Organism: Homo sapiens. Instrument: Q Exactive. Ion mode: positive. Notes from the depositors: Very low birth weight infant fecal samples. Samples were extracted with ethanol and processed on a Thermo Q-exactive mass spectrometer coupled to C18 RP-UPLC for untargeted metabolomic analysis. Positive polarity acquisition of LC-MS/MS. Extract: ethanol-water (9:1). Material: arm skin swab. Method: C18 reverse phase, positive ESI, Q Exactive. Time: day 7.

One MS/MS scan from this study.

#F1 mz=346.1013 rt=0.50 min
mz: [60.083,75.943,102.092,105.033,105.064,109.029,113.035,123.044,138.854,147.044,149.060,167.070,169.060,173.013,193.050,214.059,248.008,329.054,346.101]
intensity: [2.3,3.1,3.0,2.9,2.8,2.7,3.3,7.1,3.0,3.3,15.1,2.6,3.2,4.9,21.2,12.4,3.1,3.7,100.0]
assignment: [null,null,"C5H12NO+","C7H5O+",null,"C6H5O2+",null,"C7H7O2+",null,"C9H7O2+ (loss of C5H10N3NaO4)","C9H9O2+ (loss of C5H8N3NaO4)","C9H11O3+ (loss of C5H6N3NaO3)","C7H9N2O3+ (loss of C7H8NNaO3)",null,"C10H9O4+ (loss of C4H8N3NaO2)","C9H9N3NaO2+ (loss of C5H8O4)",null,null,"C14H17N3NaO6+ precursor"]
Result: Tentative composition C14H17N3NaO6+. Another ion of the same compound would help confirm this.
